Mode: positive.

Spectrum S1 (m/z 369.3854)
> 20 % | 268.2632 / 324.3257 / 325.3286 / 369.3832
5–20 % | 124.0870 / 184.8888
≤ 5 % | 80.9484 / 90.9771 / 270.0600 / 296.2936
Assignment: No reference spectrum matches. Candidate ion formulas, none certain: C23H49N2O+ (43% of fragment height). Fragments with one fitting formula: 124.0870 C6H10N3+. RT = 7.8 min

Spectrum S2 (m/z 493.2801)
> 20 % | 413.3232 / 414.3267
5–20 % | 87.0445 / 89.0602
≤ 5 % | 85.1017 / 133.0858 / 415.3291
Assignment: [M+Na]+ of C22H46O8S; probably CCCCCCCCCCCCCCOCCOCCOCCOCCOS(=O)(=O)O or a near isomer. Class: Organic sulfuric acids and derivatives. Estimated probability 0.74. RT = 6.0 min.
Chance of each structure for C22H46O8S [M+Na]+: CCCCCCCCCCCCCCOCCOCCOCCOCCOS(=O)(=O)O (0.74); other (0.26)
Annotated peaks: m/z 413.3232 C22H46NaO5+ loss of SO3; m/z 89.0602 C4H9O2+; m/z 87.0445 C4H7O2+

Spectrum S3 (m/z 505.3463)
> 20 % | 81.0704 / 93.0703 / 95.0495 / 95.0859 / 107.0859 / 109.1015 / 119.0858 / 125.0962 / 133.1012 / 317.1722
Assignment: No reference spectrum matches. No formula scored well. Fragments with one fitting formula: 119.0858 C9H11+, 109.1015 C8H13+, 107.0859 C8H11+, 95.0859 C7H11+, 95.0495 C6H7O+, 93.0703 C7H9+, 81.0704 C6H9+. RT = 4.8 min

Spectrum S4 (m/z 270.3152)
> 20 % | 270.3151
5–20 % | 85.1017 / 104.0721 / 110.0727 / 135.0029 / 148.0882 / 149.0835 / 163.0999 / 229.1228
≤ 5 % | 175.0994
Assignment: Tentative composition C18H40N+. RT = 7.5 min

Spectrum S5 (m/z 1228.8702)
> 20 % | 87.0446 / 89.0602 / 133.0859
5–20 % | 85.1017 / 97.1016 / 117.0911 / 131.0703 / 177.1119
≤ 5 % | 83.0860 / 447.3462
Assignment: Likely formula C60H122O23 ([M+NH4]+, ion C60H126NO23+). Estimated probability 0.75. RT = 5.9 min.
Chance of each structure for C60H122O23 [M+NH4]+: CCCCCCCCCCCCCCCCOCCOCCOCCOCCOCCOCCOCCOCCOCCOCCOCCOCCOCCOCCOCCOCCOCCOCCOCCOCCOCCOCCO (0.34); CCCCCCCCCCCCCCC(C)OCCOCCOCCOCCOCCOCCOCCOCCOCCOCCOCCOCCOCCOCCOCCOCCOCCOCCOCCOCCOCCOCCO (in silico) (0.03); other (0.63)
Annotated peaks: m/z 177.1119 C8H17O4+; m/z 131.0703 C6H11O3+; m/z 117.0911 C6H13O2+; m/z 97.1016 C7H13+; m/z 89.0602 C4H9O2+; m/z 87.0446 C4H7O2+; m/z 85.1017 C6H13+; m/z 83.0860 C6H11+

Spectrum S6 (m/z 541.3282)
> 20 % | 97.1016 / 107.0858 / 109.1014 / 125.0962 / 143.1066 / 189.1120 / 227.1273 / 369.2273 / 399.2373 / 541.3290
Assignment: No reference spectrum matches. Candidate ion formulas, none certain: C29H50O7P+ (100% of fragment height). Top candidate: [M+H]+ of C29H49O7P. Under C29H50O7P+: assigned ions: 227.1273 C12H19O4+, 189.1120 C9H17O4+, 143.1066 C8H15O2+, 109.1014 C8H13+, 107.0858 C8H11+, 97.1016 C7H13+. RT = 5.0 min

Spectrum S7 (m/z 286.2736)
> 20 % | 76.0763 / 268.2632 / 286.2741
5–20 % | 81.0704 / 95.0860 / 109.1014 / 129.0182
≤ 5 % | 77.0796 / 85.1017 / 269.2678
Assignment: Tentatively N-(2-hydroxypropyl)tetradecanamide, CCCCCCCCCCCCCC(=O)NCC(C)O or a related isomer (C17H35NO2, [M+H]+). Estimated probability 0.62. RT = 5.4 min.
Chance of each structure for C17H35NO2 [M+H]+: N-(2-hydroxypropyl)tetradecanamide, CCCCCCCCCCCCCC(=O)NCC(C)O (0.62); other (0.38)
Annotated peaks: m/z 286.2741 C17H36NO2+ (precursor); m/z 268.2632 C17H34NO+ loss of H2O; m/z 109.1014 C8H13+; m/z 95.0860 C7H11+; m/z 85.1017 C6H13+; m/z 81.0704 C6H9+; m/z 76.0763 C3H10NO+

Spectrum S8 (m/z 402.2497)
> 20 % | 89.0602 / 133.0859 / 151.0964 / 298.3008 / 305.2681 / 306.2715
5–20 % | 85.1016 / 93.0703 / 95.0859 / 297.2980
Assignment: Likely formula C17H36O7S ([M+NH4]+, ion C17H40NO7S+). Estimated probability 0.70. RT = 5.1 min.
Chance of each structure for C17H36O7S [M+NH4]+: 2-[2-(2-undecoxyethoxy)ethoxy]ethyl hydrogen sulfate, CCCCCCCCCCCOCCOCCOCCOS(=O)(=O)O (0.38); other (0.62)
Annotated peaks: m/z 305.2681 C17H37O4+ loss of H3NO3S; m/z 151.0964 C6H15O4+; m/z 95.0859 C7H11+; m/z 93.0703 C7H9+; m/z 89.0602 C4H9O2+; m/z 85.1016 C6H13+

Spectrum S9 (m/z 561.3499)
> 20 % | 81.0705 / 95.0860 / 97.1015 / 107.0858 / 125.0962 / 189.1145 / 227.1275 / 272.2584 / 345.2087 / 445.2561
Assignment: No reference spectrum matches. No formula scored well. Fragments with one fitting formula: 107.0858 C8H11+, 97.1015 C7H13+, 95.0860 C7H11+, 81.0705 C6H9+. RT = 4.5 min

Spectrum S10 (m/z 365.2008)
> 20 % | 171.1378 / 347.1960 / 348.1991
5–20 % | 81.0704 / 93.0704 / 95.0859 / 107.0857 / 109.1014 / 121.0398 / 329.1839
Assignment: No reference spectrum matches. No formula scored well. Fragments with one fitting formula: 109.1014 C8H13+, 107.0857 C8H11+, 95.0859 C7H11+, 93.0704 C7H9+, 81.0704 C6H9+. RT = 4.5 min

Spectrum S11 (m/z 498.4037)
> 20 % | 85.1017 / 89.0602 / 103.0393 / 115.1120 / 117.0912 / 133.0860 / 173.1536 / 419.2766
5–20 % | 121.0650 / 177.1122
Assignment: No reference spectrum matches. No formula scored well. Fragments with one fitting formula: 121.0650 C8H9O+, 117.0912 C6H13O2+, 115.1120 C7H15O+, 103.0393 C4H7O3+, 89.0602 C4H9O2+, 85.1017 C6H13+. RT = 5.2 min

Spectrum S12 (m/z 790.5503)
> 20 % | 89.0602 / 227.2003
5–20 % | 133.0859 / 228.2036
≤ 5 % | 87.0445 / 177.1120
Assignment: [M+NH4]+ of C38H76O15; probably CCCCCCCCCCCC(=O)OCCOCCOCCOCCOCCOCCOCCOCCOCCOCCOCCOCCOCCO or a near isomer. Class: Fatty Acyls. Estimated probability 0.73. RT = 5.3 min.
Chance of each structure for C38H76O15 [M+NH4]+: CCCCCCCCCCCC(=O)OCCOCCOCCOCCOCCOCCOCCOCCOCCOCCOCCOCCOCCO (0.73); other (0.27)
Annotated peaks: m/z 227.2003 C14H27O2+; m/z 177.1120 C8H17O4+; m/z 89.0602 C4H9O2+; m/z 87.0445 C4H7O2+

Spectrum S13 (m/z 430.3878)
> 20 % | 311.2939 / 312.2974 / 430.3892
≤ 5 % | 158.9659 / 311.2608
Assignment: Tentatively bis(2-hydroxyethyl)-methyl-(2-octadecanoyloxyethyl)azanium, CCCCCCCCCCCCCCCCCC(=O)OCC[N+](C)(CCO)CCO or a related isomer (C25H52NO4, [M]+). Estimated probability 0.51. RT = 7.0 min.
Chance of each structure: bis(2-hydroxyethyl)-methyl-(2-octadecanoyloxyethyl)azanium, CCCCCCCCCCCCCCCCCC(=O)OCC[N+](C)(CCO)CCO as [M]+ (0.37); 2-(2-prop-2-enoxyethoxy)ethyl octadecanoate, C=CCOCCOCCOC(=O)CCCCCCCCCCCCCCCCC as [M+NH4]+ (0.04); 2-[2-[2-(methylamino)ethoxy]ethoxy]ethyl octadecanoate, CCCCCCCCCCCCCCCCCC(=O)OCCOCCOCCNC as [M+H]+ (0.03); other (0.56)
Annotated peaks: m/z 430.3892 C25H52NO4+ (precursor); m/z 311.2939 C20H39O2+

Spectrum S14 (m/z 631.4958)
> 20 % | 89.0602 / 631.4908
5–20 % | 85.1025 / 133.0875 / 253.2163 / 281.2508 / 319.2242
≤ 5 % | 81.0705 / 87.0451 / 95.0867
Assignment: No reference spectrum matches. No formula scored well. Fragments with one fitting formula: 89.0602 C4H9O2+, 81.0705 C6H9+. RT = 7.2 min

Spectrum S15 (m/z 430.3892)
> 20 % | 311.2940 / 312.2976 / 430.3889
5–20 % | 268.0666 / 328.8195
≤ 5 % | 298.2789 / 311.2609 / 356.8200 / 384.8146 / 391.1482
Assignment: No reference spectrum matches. Candidate ion formulas, none certain: C25H52NO4+ (23% of fragment height). RT = 7.8 min

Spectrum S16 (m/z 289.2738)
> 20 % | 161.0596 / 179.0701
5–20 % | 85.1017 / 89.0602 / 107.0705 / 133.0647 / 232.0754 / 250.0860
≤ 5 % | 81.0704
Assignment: Composition C17H37O3+; not identified further. This scan alone may not settle the call. Some main peaks are unassigned, so the spectrum may be mixed. RT = 5.7 min

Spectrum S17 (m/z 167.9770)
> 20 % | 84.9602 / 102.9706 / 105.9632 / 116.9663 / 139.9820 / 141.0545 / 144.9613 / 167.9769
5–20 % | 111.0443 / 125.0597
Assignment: Likely inorganic or metal-containing ion. Estimated probability 0.80. RT = 8.5 min

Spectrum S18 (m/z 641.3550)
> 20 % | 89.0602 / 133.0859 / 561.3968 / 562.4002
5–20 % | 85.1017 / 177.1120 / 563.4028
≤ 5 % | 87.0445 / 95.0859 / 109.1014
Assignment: Tentatively CCCCCCCCCCCCOCCOCCOCCOCCOCCOCCOCCOCCOS(=O)(=O)O or a related isomer (C28H58O12S, [M+Na]+). This ion alone may not settle the call. Estimated probability 0.54. RT = 5.5 min.
Annotated peaks: m/z 561.3968 C28H58NaO9+ loss of SO3; m/z 177.1120 C8H17O4+; m/z 109.1014 C8H13+; m/z 95.0859 C7H11+; m/z 89.0602 C4H9O2+; m/z 87.0445 C4H7O2+; m/z 85.1017 C6H13+

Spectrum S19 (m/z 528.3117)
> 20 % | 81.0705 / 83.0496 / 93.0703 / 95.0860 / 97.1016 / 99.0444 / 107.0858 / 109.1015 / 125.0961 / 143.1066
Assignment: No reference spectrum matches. No formula scored well. Fragments with one fitting formula: 109.1015 C8H13+, 107.0858 C8H11+, 99.0444 C5H7O2+, 97.1016 C7H13+, 95.0860 C7H11+, 93.0703 C7H9+, 83.0496 C5H7O+, 81.0705 C6H9+. RT = 5.0 min

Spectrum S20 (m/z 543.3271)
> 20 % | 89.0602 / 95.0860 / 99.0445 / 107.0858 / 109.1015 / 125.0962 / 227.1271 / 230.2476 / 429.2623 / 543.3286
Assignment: Tentative composition C30H48NaO7+. This ion alone may not settle the call. Estimated probability 0.63. RT = 4.8 min.
Annotated peaks: m/z 543.3286 C30H48NaO7+ (precursor); m/z 227.1271 C12H19O4+; m/z 109.1015 C8H13+; m/z 107.0858 C8H11+; m/z 99.0445 C5H7O2+; m/z 95.0860 C7H11+

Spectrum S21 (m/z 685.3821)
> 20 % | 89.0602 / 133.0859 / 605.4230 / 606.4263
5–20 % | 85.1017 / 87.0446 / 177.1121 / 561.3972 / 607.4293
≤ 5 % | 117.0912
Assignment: Likely formula C30H62O13S ([M+Na]+, ion C30H62NaO13S+). Estimated probability 0.77. RT = 5.5 min.
Chance of each structure for C30H62O13S [M+Na]+: CCCCCCCCCCCCOCCOCCOCCOCCOCCOCCOCCOCCOCCOS(=O)(=O)O (0.48); other (0.52)
Annotated peaks: m/z 605.4230 C30H62NaO10+ loss of SO3; m/z 561.3972 C28H58NaO9+; m/z 177.1121 C8H17O4+; m/z 89.0602 C4H9O2+; m/z 87.0446 C4H7O2+; m/z 85.1017 C6H13+

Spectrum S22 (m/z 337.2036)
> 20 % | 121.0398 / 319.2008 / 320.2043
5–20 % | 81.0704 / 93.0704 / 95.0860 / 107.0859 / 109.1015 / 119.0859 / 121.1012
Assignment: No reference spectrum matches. No formula scored well. Fragments with one fitting formula: 119.0859 C9H11+, 109.1015 C8H13+, 107.0859 C8H11+, 95.0860 C7H11+, 93.0704 C7H9+, 81.0704 C6H9+. RT = 4.7 min

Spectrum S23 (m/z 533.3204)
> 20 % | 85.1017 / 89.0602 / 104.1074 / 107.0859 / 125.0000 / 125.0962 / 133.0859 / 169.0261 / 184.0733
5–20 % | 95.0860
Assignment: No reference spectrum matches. No formula scored well. Fragments with one fitting formula: 107.0859 C8H11+, 104.1074 C5H14NO+, 95.0860 C7H11+, 89.0602 C4H9O2+, 85.1017 C6H13+. RT = 4.6 min

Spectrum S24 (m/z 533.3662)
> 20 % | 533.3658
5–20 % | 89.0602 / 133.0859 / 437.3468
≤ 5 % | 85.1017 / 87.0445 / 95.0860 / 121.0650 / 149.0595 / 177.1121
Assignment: Likely formula C26H54O9 ([M+Na]+, ion C26H54NaO9+). This ion alone may not settle the call. Estimated probability 0.80. RT = 5.2 min.
Annotated peaks: m/z 533.3658 C26H54NaO9+ (precursor); m/z 437.3468 C23H49O7+ loss of C3H5NaO2; m/z 177.1121 C8H17O4+; m/z 149.0595 C9H9O2+; m/z 121.0650 C8H9O+; m/z 95.0860 C7H11+; m/z 89.0602 C4H9O2+; m/z 87.0445 C4H7O2+; m/z 85.1017 C6H13+

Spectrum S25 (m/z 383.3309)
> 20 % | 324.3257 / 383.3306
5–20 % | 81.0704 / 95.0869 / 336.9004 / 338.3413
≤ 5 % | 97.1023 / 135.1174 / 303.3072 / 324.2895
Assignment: Tentative composition C27H43O+. The call may need more than this one scan. Some main peaks are unassigned, so the spectrum may be mixed. RT = 6.9 min

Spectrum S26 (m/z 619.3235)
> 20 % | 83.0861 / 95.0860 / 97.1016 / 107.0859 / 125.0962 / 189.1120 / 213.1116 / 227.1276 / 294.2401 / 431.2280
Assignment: Tentative composition C32H47N2O10+. The call may need more than this one scan. Estimated probability 0.61. RT = 4.5 min.
Chance of each structure for C16H23NO5 [2M+H]+: COC(=O)C1(C(O)C2C=CCCC2)NC(=O)C2CCOC21C (0.27); CN1C(=O)C(CCO)C2(C)OC(=O)C12C(O)C1C=CCCC1 (0.03); other (0.70)
Annotated peaks: m/z 431.2280 C21H35O9+; m/z 227.1276 C12H19O4+; m/z 213.1116 C11H17O4+; m/z 189.1120 C9H17O4+; m/z 107.0859 C8H11+; m/z 97.1016 C7H13+; m/z 95.0860 C7H11+; m/z 83.0861 C6H11+

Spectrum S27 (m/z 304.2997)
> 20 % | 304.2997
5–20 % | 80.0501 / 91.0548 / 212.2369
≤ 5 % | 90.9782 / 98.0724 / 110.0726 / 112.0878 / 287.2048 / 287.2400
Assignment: [M]+ of C21H38N: Benzododecinium, CCCCCCCCCCCC[N+](C)(C)Cc1ccccc1, or an isomer much like it. This scan alone may not settle the call. Estimated probability 0.90. RT = 7.5 min.
Chance of each structure for C21H38N [M]+: Benzododecinium, CCCCCCCCCCCC[N+](C)(C)Cc1ccccc1 (0.90); other (0.10)
Annotated peaks: m/z 304.2997 C21H38N+ (precursor); m/z 212.2369 C14H30N+ loss of C7H8; m/z 91.0548 C7H7+; m/z 80.0501 C5H6N+

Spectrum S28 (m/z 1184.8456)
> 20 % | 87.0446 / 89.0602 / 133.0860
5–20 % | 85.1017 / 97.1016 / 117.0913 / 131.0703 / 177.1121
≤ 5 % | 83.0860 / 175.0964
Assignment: Likely formula C58H118O22 ([M+NH4]+, ion C58H122NO22+). Estimated probability 0.75. RT = 5.9 min.
Chance of each structure for C58H118O22 [M+NH4]+: CCCCCCCCCCCCCCCCOCCOCCOCCOCCOCCOCCOCCOCCOCCOCCOCCOCCOCCOCCOCCOCCOCCOCCOCCOCCOCCO (0.21); other (0.79)
Annotated peaks: m/z 177.1121 C8H17O4+; m/z 131.0703 C6H11O3+; m/z 117.0913 C6H13O2+; m/z 97.1016 C7H13+; m/z 89.0602 C4H9O2+; m/z 87.0446 C4H7O2+; m/z 85.1017 C6H13+; m/z 83.0860 C6H11+

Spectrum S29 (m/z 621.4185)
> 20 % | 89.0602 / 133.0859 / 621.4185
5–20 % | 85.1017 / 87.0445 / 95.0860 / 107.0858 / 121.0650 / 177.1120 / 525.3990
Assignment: Tentatively CCCCCCCCCCOCCOCCOCCOCCOCCOCCOCCOCCOCCOCCO or a related isomer (C30H62O11, [M+Na]+). Class: Organooxygen compounds. This ion alone may not settle the call. Estimated probability 0.55. RT = 5.2 min.
Annotated peaks: m/z 621.4185 C30H62NaO11+ (precursor); m/z 525.3990 C27H57O9+ loss of C3H5NaO2; m/z 177.1120 C8H17O4+; m/z 121.0650 C8H9O+; m/z 107.0858 C8H11+; m/z 95.0860 C7H11+; m/z 89.0602 C4H9O2+; m/z 87.0445 C4H7O2+; m/z 85.1017 C6H13+

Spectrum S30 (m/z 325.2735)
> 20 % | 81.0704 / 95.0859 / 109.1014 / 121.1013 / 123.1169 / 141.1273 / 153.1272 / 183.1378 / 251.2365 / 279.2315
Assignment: Likely formula C20H36O3 ([M+H]+, ion C20H37O3+). Estimated probability 0.86. RT = 5.8 min.
Annotated peaks: m/z 279.2315 C18H31O2+ loss of C2H6O; m/z 251.2365 C17H31O+ loss of C3H6O2; m/z 183.1378 C11H19O2+; m/z 153.1272 C10H17O+; m/z 141.1273 C9H17O+; m/z 123.1169 C9H15+; m/z 109.1014 C8H13+; m/z 95.0859 C7H11+; m/z 81.0704 C6H9+

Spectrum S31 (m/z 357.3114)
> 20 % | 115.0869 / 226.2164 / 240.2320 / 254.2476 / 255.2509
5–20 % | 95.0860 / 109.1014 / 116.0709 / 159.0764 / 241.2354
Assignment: Likely formula C20H40N2O3 ([M+H]+, ion C20H41N2O3+). Class: Carboxylic acids and derivatives. Estimated probability 0.71. RT = 4.6 min.
Chance of each structure for C20H40N2O3 [M+H]+: carboxymethyl-dimethyl-[3-(tridecanoylamino)propyl]azanium, CCCCCCCCCCCCC(=O)NCCC[N+](C)(C)CC(=O)[O-] (0.30); 2,5-diaminopentanoic acid pentadecanoic acid, CCCCCCCCCCCCCCC(=O)NC(CCCN)C(=O)O (0.22); Lys-C14:0, CCCCCCCCCCCCCC(=O)NC(CCCCN)C(=O)O (0.03); other (0.45)
Annotated peaks: m/z 254.2476 C16H32NO+; m/z 240.2320 C15H30NO+; m/z 226.2164 C14H28NO+; m/z 159.0764 C6H11N2O3+; m/z 116.0709 C5H10NO2+; m/z 115.0869 C5H11N2O+; m/z 109.1014 C8H13+; m/z 95.0860 C7H11+

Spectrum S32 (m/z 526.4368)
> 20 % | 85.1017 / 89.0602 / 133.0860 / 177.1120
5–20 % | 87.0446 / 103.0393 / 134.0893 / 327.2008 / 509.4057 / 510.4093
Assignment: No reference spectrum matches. No formula scored well. Fragments with one fitting formula: 103.0393 C4H7O3+, 89.0602 C4H9O2+, 87.0446 C4H7O2+, 85.1017 C6H13+. RT = 5.5 min

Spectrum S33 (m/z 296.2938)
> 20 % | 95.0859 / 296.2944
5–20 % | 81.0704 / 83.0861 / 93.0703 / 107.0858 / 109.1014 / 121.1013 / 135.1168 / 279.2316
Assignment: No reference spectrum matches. No formula scored well. Fragments with one fitting formula: 109.1014 C8H13+, 95.0859 C7H11+, 93.0703 C7H9+, 83.0861 C6H11+, 81.0704 C6H9+. RT = 5.2 min

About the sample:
Source given for the study: environmental samples
Instrument: Q-Exactive
Preparation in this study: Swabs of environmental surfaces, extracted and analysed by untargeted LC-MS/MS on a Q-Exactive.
Setting: human habitat
Material: environmental swab
Title: MS Human Habitat Group 2
Repository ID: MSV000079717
